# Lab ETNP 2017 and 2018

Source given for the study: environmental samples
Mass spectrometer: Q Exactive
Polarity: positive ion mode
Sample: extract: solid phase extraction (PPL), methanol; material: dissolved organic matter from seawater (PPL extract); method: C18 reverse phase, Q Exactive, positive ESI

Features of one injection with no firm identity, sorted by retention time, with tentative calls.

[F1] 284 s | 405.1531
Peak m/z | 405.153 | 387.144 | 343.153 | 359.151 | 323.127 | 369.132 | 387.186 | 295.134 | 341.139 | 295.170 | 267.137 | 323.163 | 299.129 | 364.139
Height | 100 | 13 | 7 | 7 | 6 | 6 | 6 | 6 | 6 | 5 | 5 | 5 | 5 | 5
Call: Tentative composition C21H25O8+. Possibly formed in the source.

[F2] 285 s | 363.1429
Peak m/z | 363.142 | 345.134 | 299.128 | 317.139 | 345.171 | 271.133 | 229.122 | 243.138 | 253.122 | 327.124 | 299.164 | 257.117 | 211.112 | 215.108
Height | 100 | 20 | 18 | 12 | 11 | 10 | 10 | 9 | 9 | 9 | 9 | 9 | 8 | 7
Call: Likely formula C19H22O7 ([M+H]+, ion C19H23O7+). Confidence 0.87.
Assigned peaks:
211.112 C15H15O+
229.122 C15H17O2+
243.138 C16H19O2+
253.122 C17H17O2+
257.117 C16H17O3+
271.133 C17H19O3+ loss of C2H4O4
299.128 C18H19O4+ loss of CH2O2 + H2O
317.139 C18H21O5+ loss of CH2O2
327.124 C19H19O5+ loss of 2 H2O
345.134 C19H21O6+ loss of H2O
363.142 precursor

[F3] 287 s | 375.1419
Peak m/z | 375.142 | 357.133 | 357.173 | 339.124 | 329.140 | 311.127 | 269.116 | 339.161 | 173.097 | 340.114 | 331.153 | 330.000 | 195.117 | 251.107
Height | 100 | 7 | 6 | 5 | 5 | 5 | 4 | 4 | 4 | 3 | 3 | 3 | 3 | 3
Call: Tentative composition C18H24NaO7+.

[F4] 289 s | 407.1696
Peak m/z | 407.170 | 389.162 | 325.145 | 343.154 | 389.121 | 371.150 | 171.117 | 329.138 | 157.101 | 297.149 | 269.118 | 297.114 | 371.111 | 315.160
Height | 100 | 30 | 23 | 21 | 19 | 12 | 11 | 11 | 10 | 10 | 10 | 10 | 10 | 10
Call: Tentative composition C21H27O8+. Confidence 0.81.
Assigned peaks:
157.101 C12H13+
171.117 C13H15+
269.118 C17H17O3+
297.149 C19H21O3+
315.160 C19H23O4+ loss of C2H4O4
343.154 C20H23O5+ loss of CH2O2 + H2O
371.150 C21H23O6+ loss of 2 H2O
407.170 precursor

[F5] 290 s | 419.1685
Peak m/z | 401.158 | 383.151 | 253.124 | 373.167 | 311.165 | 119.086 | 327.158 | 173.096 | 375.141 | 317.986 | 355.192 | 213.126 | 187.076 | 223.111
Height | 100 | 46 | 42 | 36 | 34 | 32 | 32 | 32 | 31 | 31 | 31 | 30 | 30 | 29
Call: Losses from the precursor: H2O to 401.158. Low-mass fragments fit 119.086 C9H11+. No formula scored well. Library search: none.

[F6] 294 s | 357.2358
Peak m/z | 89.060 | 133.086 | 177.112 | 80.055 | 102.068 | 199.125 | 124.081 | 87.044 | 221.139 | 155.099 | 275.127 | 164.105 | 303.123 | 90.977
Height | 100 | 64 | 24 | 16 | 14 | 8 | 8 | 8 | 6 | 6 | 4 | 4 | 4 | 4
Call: Low-mass fragments fit 133.086 C6H13O3+, 89.060 C4H9O2+, 87.044 C4H7O2+. Possible markers: 133.086 (polyethylene glycol unit), 89.060 (polyethylene glycol unit). No formula scored well. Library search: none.

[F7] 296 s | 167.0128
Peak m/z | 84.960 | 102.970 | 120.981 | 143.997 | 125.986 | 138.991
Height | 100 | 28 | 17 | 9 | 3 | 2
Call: Reads as inorganic or metal-containing ion. Confidence 0.80.

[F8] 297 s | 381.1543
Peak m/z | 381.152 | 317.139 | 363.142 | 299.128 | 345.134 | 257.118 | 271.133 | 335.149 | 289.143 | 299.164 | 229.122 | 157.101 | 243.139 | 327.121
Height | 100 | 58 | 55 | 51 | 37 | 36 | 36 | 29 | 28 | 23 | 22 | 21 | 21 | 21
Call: Losses from the precursor: 2 H2O to 345.134, CH2O2 to 335.149, CH2O2 + H2O to 317.139. Low-mass fragments fit 157.101 C12H13+. No formula scored well. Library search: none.

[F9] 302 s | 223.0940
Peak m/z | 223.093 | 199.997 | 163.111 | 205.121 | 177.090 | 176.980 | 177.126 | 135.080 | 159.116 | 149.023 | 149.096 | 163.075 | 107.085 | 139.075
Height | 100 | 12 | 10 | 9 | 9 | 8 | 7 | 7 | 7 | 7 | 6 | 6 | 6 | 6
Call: Low-mass fragments fit 149.023 C8H5O3+, 107.085 C8H11+. Possible markers: 149.023 (phthalate). No formula scored well. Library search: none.

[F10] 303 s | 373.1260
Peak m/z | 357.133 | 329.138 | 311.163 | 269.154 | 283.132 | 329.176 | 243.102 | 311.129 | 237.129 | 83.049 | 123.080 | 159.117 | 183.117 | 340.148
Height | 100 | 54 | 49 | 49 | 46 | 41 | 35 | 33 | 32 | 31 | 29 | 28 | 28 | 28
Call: Likely formula C18H22O7 ([M+Na]+, ion C18H22NaO7+). Another ion of the same compound would help confirm this. Confidence 0.84.
Assigned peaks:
83.049 C5H7O+
123.080 C8H11O+
159.117 C12H15+
183.117 C14H15+
237.129 C17H17O+
243.102 C15H15O3+

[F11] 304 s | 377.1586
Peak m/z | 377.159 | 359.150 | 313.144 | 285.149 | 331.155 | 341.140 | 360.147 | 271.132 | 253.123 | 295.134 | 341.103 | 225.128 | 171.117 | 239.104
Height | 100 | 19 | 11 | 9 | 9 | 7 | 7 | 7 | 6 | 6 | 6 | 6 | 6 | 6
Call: Likely formula C20H24O7 ([M+H]+, ion C20H25O7+). Confidence 0.73.
Candidates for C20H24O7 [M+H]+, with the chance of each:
Ailanthone, C=C1C(O)C2(O)OCC34C(CC5C(C)=CC(=O)C(O)C5(C)C23)OC(=O)CC14 (0.06)
CC1C(=O)OC2CC34C5CC(C(C)(C)C)C36CC(=O)OC6OC4(C(=O)O5)C21 (0.05)
Shinjudilactone, CC1=CC(=O)C(O)C2(C)C1CC1OC(=O)CC3C(C)C4(O)C(=O)OCC13C42 (0.05)
something else (0.84)
Assigned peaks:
171.117 C13H15+
225.128 C16H17O+
253.123 C17H17O2+
271.132 C17H19O3+
285.149 C18H21O3+ loss of C2H4O4
313.144 C19H21O4+ loss of CH2O2 + H2O
331.155 C19H23O5+ loss of CH2O2
359.150 C20H23O6+ loss of H2O
377.159 precursor

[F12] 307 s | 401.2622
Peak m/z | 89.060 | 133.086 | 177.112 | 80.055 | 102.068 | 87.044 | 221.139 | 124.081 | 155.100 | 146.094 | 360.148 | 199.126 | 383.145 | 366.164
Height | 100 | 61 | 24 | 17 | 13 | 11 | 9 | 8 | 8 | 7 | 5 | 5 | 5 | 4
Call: Low-mass fragments fit 133.086 C6H13O3+, 89.060 C4H9O2+, 87.044 C4H7O2+. Possible markers: 133.086 (polyethylene glycol unit), 89.060 (polyethylene glycol unit). No formula scored well. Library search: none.

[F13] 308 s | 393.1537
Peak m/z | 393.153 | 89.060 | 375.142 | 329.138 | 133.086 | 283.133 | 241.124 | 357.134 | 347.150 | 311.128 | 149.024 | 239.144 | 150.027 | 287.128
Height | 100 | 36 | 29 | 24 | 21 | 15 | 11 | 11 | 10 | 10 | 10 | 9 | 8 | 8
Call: Likely formula C20H24O8 ([M+H]+, ion C20H25O8+). Confidence 0.83.
Assigned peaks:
89.060 C4H9O2+
133.086 C6H13O3+
149.024 C8H5O3+
239.144 C17H19O+
283.133 C18H19O3+
287.128 C17H19O4+
311.128 C19H19O4+ loss of CH6O4
329.138 C19H21O5+ loss of CH2O2 + H2O
347.150 C19H23O6+ loss of CH2O2
357.134 C20H21O6+ loss of 2 H2O
393.153 precursor

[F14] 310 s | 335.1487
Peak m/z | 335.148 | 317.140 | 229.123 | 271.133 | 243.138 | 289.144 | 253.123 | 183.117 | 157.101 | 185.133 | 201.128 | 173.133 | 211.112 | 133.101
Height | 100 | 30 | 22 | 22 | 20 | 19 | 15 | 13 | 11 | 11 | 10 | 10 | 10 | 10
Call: Likely formula C18H22O6 ([M+H]+, ion C18H23O6+). Confidence 0.72.
Assigned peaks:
133.101 C10H13+
157.101 C12H13+
173.133 C13H17+
183.117 C14H15+
185.133 C14H17+
201.128 C14H17O+
211.112 C15H15O+
229.123 C15H17O2+
243.138 C16H19O2+ loss of C2H4O4
253.123 C17H17O2+ loss of CH6O4
271.133 C17H19O3+ loss of CH2O2 + H2O
289.144 C17H21O4+ loss of CH2O2
335.148 precursor

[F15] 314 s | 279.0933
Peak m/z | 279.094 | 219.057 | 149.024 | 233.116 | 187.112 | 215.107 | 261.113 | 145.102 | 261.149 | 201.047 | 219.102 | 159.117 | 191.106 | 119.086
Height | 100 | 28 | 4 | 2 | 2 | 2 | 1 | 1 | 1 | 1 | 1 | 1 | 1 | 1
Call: Tentative composition C18H16OP+. A better scan would help confirm this.
